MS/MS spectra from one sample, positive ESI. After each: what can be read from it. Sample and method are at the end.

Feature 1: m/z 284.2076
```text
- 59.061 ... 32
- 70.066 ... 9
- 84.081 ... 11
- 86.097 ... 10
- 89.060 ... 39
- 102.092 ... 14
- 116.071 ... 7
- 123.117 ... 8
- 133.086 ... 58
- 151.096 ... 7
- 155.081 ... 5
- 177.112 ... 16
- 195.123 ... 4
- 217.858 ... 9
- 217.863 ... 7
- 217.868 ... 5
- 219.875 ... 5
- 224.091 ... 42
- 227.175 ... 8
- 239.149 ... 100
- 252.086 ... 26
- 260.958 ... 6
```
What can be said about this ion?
Ion C12H30NO6+, likely [M+NH4]+ of C12H26O6; structure open. Likely class: Organooxygen compounds. This scan alone may not settle the call. It comes off at 375 s.
Chance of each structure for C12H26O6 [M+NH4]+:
3,6,9,12,15-Pentaoxaheptadecan-1-ol, CCOCCOCCOCCOCCOCCO 44%
other 56%
Peaks:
89.060 C4H9O2+ loss of C8H21NO4
123.117 C9H15+ loss of C3H15NO6
133.086 C6H13O3+ loss of C6H17NO3
151.096 C6H15O4+ loss of C6H15NO2
195.123 C8H19O5+ loss of C4H11NO
239.149 C10H23O6+ loss of C2H7N

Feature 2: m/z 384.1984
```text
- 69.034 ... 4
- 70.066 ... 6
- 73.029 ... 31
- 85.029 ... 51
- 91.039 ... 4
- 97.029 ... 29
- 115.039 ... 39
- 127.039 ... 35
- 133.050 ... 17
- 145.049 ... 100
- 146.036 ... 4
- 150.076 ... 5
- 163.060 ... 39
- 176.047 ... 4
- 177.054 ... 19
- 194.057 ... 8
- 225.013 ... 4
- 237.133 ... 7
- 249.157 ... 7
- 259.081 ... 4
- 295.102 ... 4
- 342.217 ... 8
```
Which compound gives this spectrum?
Fragments with one fitting formula: 127.039 C6H7O3+, 115.039 C5H7O3+, 97.029 C5H5O2+, 85.029 C4H5O2+, 73.029 C3H5O2+, 70.066 C4H8N+. It comes off at 377 s.

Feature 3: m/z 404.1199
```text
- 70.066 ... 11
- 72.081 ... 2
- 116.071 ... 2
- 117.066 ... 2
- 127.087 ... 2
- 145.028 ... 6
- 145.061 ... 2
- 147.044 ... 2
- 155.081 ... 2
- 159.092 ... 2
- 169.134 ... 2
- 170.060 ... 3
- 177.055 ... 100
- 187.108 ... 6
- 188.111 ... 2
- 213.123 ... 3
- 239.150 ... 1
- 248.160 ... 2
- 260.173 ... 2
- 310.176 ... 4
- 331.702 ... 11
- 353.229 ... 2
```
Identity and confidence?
[M+NH4]+ of C16H18O11, probably O-Feruloylgalactaric acid, COc1cc(C=CC(=O)OC(C(=O)O)C(O)C(O)C(O)C(=O)O)ccc1O. Likely class: Organooxygen compounds. This ion alone may not settle the call. It comes off at 378 s.
Peaks:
145.028 C9H5O2+
177.055 C10H9O3+ feruloyl acylium

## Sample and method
Species: Euploea core
MS platform: Q Exactive
Study design: Untargeted metabolomics of a gut segment (midgut, MG1) from the butterfly Euploea core.
Data set: Euploeacore ECMG1gutsegment untargeted mzxml
Tags: euploea core
